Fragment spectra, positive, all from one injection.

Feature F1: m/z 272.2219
High (> 30 %) | 109.1013 [C8H13+], 127.0755 [C7H11O2+], 133.1013 [C10H13+], 215.1436
Mid (10–30 %) | 67.0546 [C5H7+], 69.0703 [C5H9+], 81.0701 [C6H9+], 83.0494 [C5H7O+], 85.0650 [C5H9O+], 93.0700 [C7H9+], 95.0857 [C7H11+], 99.0442 [C5H7O2+], 105.0701 [C8H9+], 107.0856 [C8H11+], 119.0858 [C9H11+], 121.1013 [C9H13+], 123.0805 [C8H11O+], 135.0805 [C9H11O+], 135.1167 [C10H15+], 145.1014 [C11H13+], 149.0965 [C10H13O+], 151.1119, 153.0912, 157.1011, 159.1172 [C12H15+], 169.0859, 173.1327 [C13H17+ (C2H13NO3 lost)], 197.1326, 209.1537 [C13H21O2+ (C2H9NO lost)], 226.2168 [C14H28NO+ (CH2O2 lost)], 237.1476, 254.2476
Low (≤ 10 %) | 55.0548 [C4H7+], 97.0649 [C6H9O+], 99.0806 [C6H11O+], 125.0961 [C8H13O+]
ID: Ion C15H30NO3+, likely [M+NH4]+ of C15H26O3; structure open. Observed at 158 s.

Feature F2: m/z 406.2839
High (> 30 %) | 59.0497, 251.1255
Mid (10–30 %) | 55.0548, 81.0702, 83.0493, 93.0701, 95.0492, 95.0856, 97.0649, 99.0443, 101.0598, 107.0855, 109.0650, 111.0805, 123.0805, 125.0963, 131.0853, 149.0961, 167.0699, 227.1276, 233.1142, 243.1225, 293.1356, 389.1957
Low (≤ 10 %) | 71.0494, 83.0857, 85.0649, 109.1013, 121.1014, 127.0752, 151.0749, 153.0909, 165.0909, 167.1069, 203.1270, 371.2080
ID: By mass alone: 131.0853 C10H11+, 121.1014 C9H13+, 109.1013 C8H13+, 107.0855 C8H11+, 95.0856 C7H11+, 93.0701 C7H9+, 83.0857 C6H11+, 81.0702 C6H9+, 71.0494 C4H7O+, 59.0497 C3H7O+, 55.0548 C4H7+. No formula scored well. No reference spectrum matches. Observed at 158 s.

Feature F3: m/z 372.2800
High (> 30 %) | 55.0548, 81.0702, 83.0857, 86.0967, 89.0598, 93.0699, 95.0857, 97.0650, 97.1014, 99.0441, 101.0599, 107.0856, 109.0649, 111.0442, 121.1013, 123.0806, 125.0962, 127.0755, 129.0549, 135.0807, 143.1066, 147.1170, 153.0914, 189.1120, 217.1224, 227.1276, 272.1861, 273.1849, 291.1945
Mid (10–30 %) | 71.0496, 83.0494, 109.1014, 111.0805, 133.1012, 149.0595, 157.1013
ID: By mass alone: 157.1013 C12H13+, 147.1170 C11H15+, 133.1012 C10H13+, 121.1013 C9H13+, 109.1014 C8H13+, 107.0856 C8H11+, 97.1014 C7H13+, 95.0857 C7H11+, 93.0699 C7H9+, 89.0598 C4H9O2+, 86.0967 C5H12N+, 83.0857 C6H11+, 81.0702 C6H9+, 71.0496 C4H7O+, 55.0548 C4H7+. Often a marker: 89.0598 (polyethylene glycol unit), 86.0967 (leucine or isoleucine immonium); isomers are possible. No formula scored well. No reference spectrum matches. Observed at 159 s.

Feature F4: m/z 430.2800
High (> 30 %) | 81.0702 [C6H9+], 95.0857 [C7H11+], 99.0442 [C5H7O2+], 107.0857 [C8H11+], 109.0649 [C7H9O+], 123.0806 [C8H11O+], 125.0962 [C8H13O+], 127.0755 [C7H11O2+], 165.0913 [C10H13O2+], 183.1022 [C10H15O3+], 349.2018 [C20H29O5+ (C2H11NO2 lost)]
Mid (10–30 %) | 71.0495 [C4H7O+], 85.0649 [C5H9O+], 93.0700 [C7H9+], 95.0493 [C6H7O+], 97.0650 [C6H9O+], 97.1013 [C7H13+], 99.0806 [C6H11O+], 111.0807 [C7H11O+], 119.0858 [C9H11+], 121.1013 [C9H13+], 125.0600 [C7H9O2+], 127.1120 [C8H15O+], 133.1011 [C10H13+], 135.0806 [C9H11O+], 137.0962 [C9H13O+], 143.1071 [C8H15O2+], 149.0965 [C10H13O+], 151.0757 [C9H11O2+], 153.0912 [C9H13O2+], 155.1068 [C9H15O2+], 167.1066 [C10H15O2+], 189.1123 [C9H17O4+], 209.1171 [C12H17O3+], 367.2123 [C20H31O6+ (C2H9NO lost)], 377.2326 [C22H33O5+ (2 H2O + NH3 lost)]
ID: Ion C22H40NO7+, likely [M+NH4]+ of C22H36O7; structure open. This scan alone may not settle the call. Observed at 160 s.

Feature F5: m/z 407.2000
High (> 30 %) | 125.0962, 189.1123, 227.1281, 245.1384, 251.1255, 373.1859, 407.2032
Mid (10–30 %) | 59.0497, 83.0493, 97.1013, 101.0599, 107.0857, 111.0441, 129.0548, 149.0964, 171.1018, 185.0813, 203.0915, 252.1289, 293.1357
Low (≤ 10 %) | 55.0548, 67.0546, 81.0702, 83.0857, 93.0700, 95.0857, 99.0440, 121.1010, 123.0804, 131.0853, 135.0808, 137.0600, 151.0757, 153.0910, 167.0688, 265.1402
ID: By mass alone: 135.0808 C9H11O+, 131.0853 C10H11+, 121.1010 C9H13+, 107.0857 C8H11+, 97.1013 C7H13+, 95.0857 C7H11+, 93.0700 C7H9+, 83.0857 C6H11+, 81.0702 C6H9+, 67.0546 C5H7+, 59.0497 C3H7O+, 55.0548 C4H7+. No formula scored well. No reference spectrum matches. Observed at 160 s.

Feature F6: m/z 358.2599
High (> 30 %) | 69.0703 [C5H9+], 71.0495 [C4H7O+], 81.0702 [C6H9+], 83.0856 [C6H11+], 85.0287 [C4H5O2+], 93.0701 [C7H9+], 95.0491 [C6H7O+], 95.0857 [C7H11+], 97.0649 [C6H9O+], 97.1013 [C7H13+], 99.0442 [C5H7O2+], 101.0599 [C5H9O2+], 107.0855 [C8H11+], 109.0649 [C7H9O+], 109.1014 [C8H13+], 111.0807 [C7H11O+], 119.0856 [C9H11+], 123.0807 [C8H11O+], 125.0963 [C8H13O+], 127.0753 [C7H11O2+], 135.0804 [C9H11O+], 137.0598 [C8H9O2+], 137.0966 [C9H13O+], 153.0911 [C9H13O2+], 165.0912 [C10H13O2+], 183.1013 [C10H15O3+], 189.1123 [C9H17O4+], 209.1169, 245.1372 [C12H21O5+], 277.1798 [C17H25O3+ (C2H11NO2 lost)], 287.1649, 295.1907 [C17H27O4+ (C2H9NO lost)], 305.1748, 323.1855, 358.2595 [precursor]
Mid (10–30 %) | 125.0599 [C7H9O2+]
ID: Ion C19H36NO5+, likely [M+NH4]+ of C19H32O5; structure open. Observed at 161 s.

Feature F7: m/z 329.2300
High (> 30 %) | 71.0495 [C4H7O+], 81.0701 [C6H9+], 85.0650 [C5H9O+], 93.0700 [C7H9+], 95.0856 [C7H11+], 97.0649 [C6H9O+], 99.0442 [C5H7O2+], 99.0806 [C6H11O+], 107.0857 [C8H11+], 109.0649 [C7H9O+], 109.1013 [C8H13+], 119.0857 [C9H11+], 121.1013 [C9H13+], 123.0805 [C8H11O+], 125.0600 [C7H9O2+], 125.0962 [C8H13O+], 127.0754 [C7H11O2+], 127.1119 [C8H15O+], 133.1014 [C10H13+], 141.0910 [C8H13O2+], 149.0963 [C10H13O+], 155.1068 [C9H15O2+], 169.0864 [C9H13O3+], 189.1276, 193.1587 [C13H21O+], 209.1174, 211.1692 [C13H23O2+], 275.2004 [C18H27O2+ (3 H2O lost)], 277.1796 [C17H25O3+ (CH8O2 lost)], 293.2110 [C18H29O3+ (2 H2O lost)], 295.1898 [C17H27O4+ (CH6O lost)]
Mid (10–30 %) | 111.0805 [C7H11O+], 147.1171 [C11H15+], 165.1276 [C11H17O+], 167.1067 [C10H15O2+], 313.1650
ID: Ion C18H33O5+, likely [M+H]+ of C18H32O5; structure open. Observed at 161 s.

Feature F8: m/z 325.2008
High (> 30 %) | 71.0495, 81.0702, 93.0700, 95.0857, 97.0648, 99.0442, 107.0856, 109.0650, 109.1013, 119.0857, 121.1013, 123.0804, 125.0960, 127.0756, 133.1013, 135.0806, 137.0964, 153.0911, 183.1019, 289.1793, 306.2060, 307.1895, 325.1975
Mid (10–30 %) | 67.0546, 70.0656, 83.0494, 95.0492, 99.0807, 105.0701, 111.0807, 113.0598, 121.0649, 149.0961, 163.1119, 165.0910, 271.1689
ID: Neutral losses: H2O to 307.1895, 2 H2O to 289.1793, 3 H2O to 271.1689. By mass alone: 137.0964 C9H13O+, 133.1013 C10H13+, 121.1013 C9H13+, 119.0857 C9H11+, 109.1013 C8H13+, 107.0856 C8H11+, 105.0701 C8H9+, 95.0857 C7H11+, 93.0700 C7H9+, 81.0702 C6H9+, 71.0495 C4H7O+, 70.0656 C4H8N+, 67.0546 C5H7+. Often a marker: 70.0656 (proline immonium); isomers are possible. No formula scored well. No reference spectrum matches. Observed at 162 s.

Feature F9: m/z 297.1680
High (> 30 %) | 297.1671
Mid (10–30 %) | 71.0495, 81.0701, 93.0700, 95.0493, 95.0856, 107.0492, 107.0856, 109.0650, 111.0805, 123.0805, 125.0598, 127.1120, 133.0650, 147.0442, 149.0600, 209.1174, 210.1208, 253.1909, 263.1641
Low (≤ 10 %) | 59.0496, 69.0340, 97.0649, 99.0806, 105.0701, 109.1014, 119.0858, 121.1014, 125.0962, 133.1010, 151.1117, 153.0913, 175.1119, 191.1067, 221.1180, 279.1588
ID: Neutral losses: H2O to 279.1588. By mass alone: 133.1010 C10H13+, 121.1014 C9H13+, 119.0858 C9H11+, 109.1014 C8H13+, 107.0856 C8H11+, 105.0701 C8H9+, 95.0856 C7H11+, 93.0700 C7H9+, 81.0701 C6H9+, 71.0495 C4H7O+, 69.0340 C4H5O+, 59.0496 C3H7O+. No formula scored well. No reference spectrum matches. Observed at 164 s.

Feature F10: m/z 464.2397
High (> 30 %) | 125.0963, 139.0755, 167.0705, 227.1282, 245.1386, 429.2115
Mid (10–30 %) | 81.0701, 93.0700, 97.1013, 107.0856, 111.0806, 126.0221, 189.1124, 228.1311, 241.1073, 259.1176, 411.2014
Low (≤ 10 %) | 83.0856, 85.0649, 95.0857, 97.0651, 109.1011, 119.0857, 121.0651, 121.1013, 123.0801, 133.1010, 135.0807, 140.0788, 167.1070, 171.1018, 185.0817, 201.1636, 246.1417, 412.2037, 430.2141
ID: By mass alone: 133.1010 C10H13+, 121.1013 C9H13+, 121.0651 C8H9O+, 119.0857 C9H11+, 109.1011 C8H13+, 107.0856 C8H11+, 97.1013 C7H13+, 95.0857 C7H11+, 93.0700 C7H9+, 83.0856 C6H11+, 81.0701 C6H9+. Ranked ion formulas (unconfirmed): C23H34N3O7+ (91% of fragment height). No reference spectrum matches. Observed at 164 s.

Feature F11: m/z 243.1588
High (> 30 %) | 71.0495 [C4H7O+], 93.0700 [C7H9+], 99.0442 [C5H7O2+], 107.0856 [C8H11+], 109.0649 [C7H9O+], 133.1013 [C10H13+], 139.1118 [C9H15O+], 173.1327, 191.1432, 209.1538, 227.1281 [C12H19O4+ (CH4 lost)]
Mid (10–30 %) | 55.0548 [C4H7+], 69.0703 [C5H9+], 81.0701 [C6H9+], 85.0650 [C5H9O+], 95.0857 [C7H11+], 105.0700 [C8H9+], 109.1014 [C8H13+], 121.1012 [C9H13+], 123.0806 [C8H11O+], 123.1169 [C9H15+], 131.0856 [C10H11+], 134.1045, 135.0806, 149.0962 [C10H13O+ (C3H10O3 lost)], 163.1118 [C11H15O+ (C2H8O3 lost)], 163.1483 [C12H19+ (CH4O4 lost)], 198.1855
Low (≤ 10 %) | 67.0546 [C5H7+], 79.0545 [C6H7+], 97.0650 [C6H9O+], 125.0960 [C8H13O+], 155.1070 [C9H15O2+ (C4H8O2 lost)], 174.1361, 198.1492, 207.1383 [C13H19O2+ (2 H2O lost)]
ID: Ion C13H23O4+, likely [M+H]+ of C13H22O4; structure open. Observed at 164 s.

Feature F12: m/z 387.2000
High (> 30 %) | 55.0548 [C4H7+], 69.0703 [C5H9+], 74.0968, 81.0701 [C6H9+], 83.0858 [C6H11+], 93.0700 [C7H9+], 95.0857 [C7H11+], 97.0649 [C6H9O+], 97.1014 [C7H13+], 99.0442 [C5H7O2+], 107.0857 [C8H11+], 111.0806 [C7H11O+], 123.0806 [C8H11O+], 125.0963 [C8H13O+], 133.1014 [C10H13+], 143.0705 [C7H11O3+], 165.0913 [C10H13O2+], 175.0974 [C8H15O4+], 189.1121 [C9H17O4+], 213.1121 [C11H17O4+], 217.1231
Mid (10–30 %) | 67.0547 [C5H7+], 71.0495 [C4H7O+], 79.0546 [C6H7+], 83.0494 [C5H7O+], 109.0650 [C7H9O+], 109.1014 [C8H13+], 121.1014 [C9H13+], 125.0598 [C7H9O2+], 135.0806 [C9H11O+], 153.0912 [C9H13O2+], 157.0862 [C8H13O3+], 171.1171 [C13H15+], 183.1018 [C10H15O3+], 227.1269 [C12H19O4+], 307.1897 [C18H27O4+ (CH4O4 lost)]
ID: Tentative composition C19H31O8+. This scan alone may not settle the call. Observed at 165 s.

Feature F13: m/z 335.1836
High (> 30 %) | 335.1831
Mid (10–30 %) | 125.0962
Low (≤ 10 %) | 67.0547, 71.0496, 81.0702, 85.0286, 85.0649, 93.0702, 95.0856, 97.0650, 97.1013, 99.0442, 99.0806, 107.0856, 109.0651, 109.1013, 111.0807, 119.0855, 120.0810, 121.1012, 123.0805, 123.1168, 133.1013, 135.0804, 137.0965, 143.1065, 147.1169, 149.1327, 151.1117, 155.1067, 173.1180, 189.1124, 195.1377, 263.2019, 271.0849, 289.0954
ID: By mass alone: 173.1180 C9H17O3+, 149.1327 C11H17+, 147.1169 C11H15+, 137.0965 C9H13O+, 133.1013 C10H13+, 123.1168 C9H15+, 121.1012 C9H13+, 120.0810 C8H10N+, 119.0855 C9H11+, 109.1013 C8H13+, 109.0651 C7H9O+, 107.0856 C8H11+, 97.1013 C7H13+, 95.0856 C7H11+, 93.0702 C7H9+, 85.0286 C4H5O2+, 81.0702 C6H9+, 71.0496 C4H7O+, 67.0547 C5H7+. Often a marker: 120.0810 (phenylalanine immonium); isomers are possible. No formula scored well. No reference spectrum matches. Observed at 165 s.

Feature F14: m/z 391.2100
High (> 30 %) | 149.0236 [C8H5O3+], 391.2108 [precursor]
Mid (10–30 %) | 71.0860 [C5H11+], 125.0962 [C8H13O+], 167.0341 [C8H7O4+]
Low (≤ 10 %) | 57.0704 [C4H9+], 59.0498 [C3H7O+], 67.0546 [C5H7+], 81.0701 [C6H9+], 83.0858 [C6H11+], 85.0651 [C5H9O+], 93.0701 [C7H9+], 95.0494 [C6H7O+], 95.0856 [C7H11+], 97.0651 [C6H9O+], 97.1014 [C7H13+], 99.0442 [C5H7O2+], 107.0857 [C8H11+], 109.0650 [C7H9O+], 109.1014 [C8H13+], 111.0806 [C7H11O+], 123.0806 [C8H11O+], 127.0753 [C7H11O2+], 135.0804 [C9H11O+], 137.0963 [C9H13O+], 139.0754 [C8H11O2+], 149.0964 [C10H13O+], 150.0265, 153.0915 [C9H13O2+], 155.1068 [C9H15O2+], 167.1071 [C10H15O2+], 227.1274 [C12H19O4+], 235.0952, 251.1253 [C12H20NaO4+], 255.1588 [C14H23O4+], 357.1908
ID: Tentative composition C20H32NaO6+. Observed at 165 s.

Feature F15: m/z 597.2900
High (> 30 %) | 126.0221 [C2H8NO3S+], 285.1232 [C16H17N2O3+], 464.2833 [C22H42NO9+], 465.2866
Mid (10–30 %) | 175.1484 [C13H19+], 201.1643 [C15H21+], 208.0640 [C7H14NO4S+], 215.1803 [C16H23+], 269.1288 [C16H17N2O2+], 271.1082 [C15H15N2O3+], 286.1268, 339.2690 [C24H35O+]
Low (≤ 10 %) | 81.0701 [C6H9+], 89.0597 [C4H9O2+], 95.0857 [C7H11+], 107.0859 [C8H11+], 119.0858 [C9H11+], 121.1013 [C9H13+], 133.1016 [C10H13+], 135.1172 [C10H15+], 147.1171 [C11H15+], 149.1330 [C11H17+], 159.1172 [C12H15+], 161.1326 [C12H17+], 163.1121, 177.1277, 181.0500 [C9H9O4+], 189.1642 [C14H21+], 191.0705 [C11H11O3+], 227.1187 [C14H15N2O+], 253.0983 [C15H13N2O2+], 267.1127 [C16H15N2O2+], 272.1113, 288.1268, 321.2577, 482.2927
ID: Likely Taurochenodeoxycholic acid 3-sulfate, CC(CCC(=O)NCCS(=O)(=O)O)C1CCC2C3C(O)CC4CC(OS(=O)(=O)O)CCC4(C)C3CCC12C or a close isomer (C26H45NO9S2, [M+NH4]+). Observed at 165 s.
Candidates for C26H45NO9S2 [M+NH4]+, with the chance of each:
  Taurochenodeoxycholic acid 3-sulfate, CC(CCC(=O)NCCS(=O)(=O)O)C1CCC2C3C(O)CC4CC(OS(=O)(=O)O)CCC4(C)C3CCC12C (0.36)
  Taurochenodeoxycholic acid 7-sulfate, CC(CCC(=O)NCCS(=O)(=O)O)C1CCC2C3C(OS(=O)(=O)O)CC4CC(O)CCC4(C)C3CCC12C (0.12)
  taurodeoxycholic acid 3-sulfate, CC(CCC(=O)NCCS(=O)(=O)O)C1CCC2C3CCC4CC(OS(=O)(=O)O)CCC4(C)C3CC(O)C12C (0.09)
  other (0.43)

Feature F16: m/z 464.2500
High (> 30 %) | 81.0702 [C6H9+], 95.0857 [C7H11+], 107.0856 [C8H11+], 121.1014 [C9H13+], 125.0963 [C8H13O+], 126.0221, 139.0753 [C8H11O2+], 167.0706 [C9H11O3+], 227.1280 [C12H19O4+], 245.1385 [C12H21O5+], 411.1993 [C21H31O8+ (2 H2O + NH3 lost)], 429.2089
Mid (10–30 %) | 83.0857 [C6H11+], 85.0649 [C5H9O+], 93.0701 [C7H9+], 97.0650 [C6H9O+], 97.1014 [C7H13+], 99.0806 [C6H11O+], 109.0650 [C7H9O+], 109.1013 [C8H13+], 111.0806 [C7H11O+], 119.0856 [C9H11+], 123.0806 [C8H11O+], 133.1017 [C10H13+], 135.1169 [C10H15+], 147.1169 [C11H15+], 149.1329 [C11H17+], 159.1170 [C12H15+], 161.1328 [C12H17+], 175.1479 [C13H19+], 189.1122 [C9H17O4+], 201.1641 [C15H21+], 208.0640, 215.1799 [C16H23+], 241.1069 [C12H17O5+], 339.2689
ID: Ion C21H38NO10+, likely [M+NH4]+ of C21H34O10; structure open. This scan alone may not settle the call. Observed at 166 s.

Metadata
Organism: Homo sapiens
Mass spectrometer: Q Exactive
Time: day 5
Method: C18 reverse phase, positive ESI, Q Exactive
Material: feces
Extract: ethanol-water (9:1)
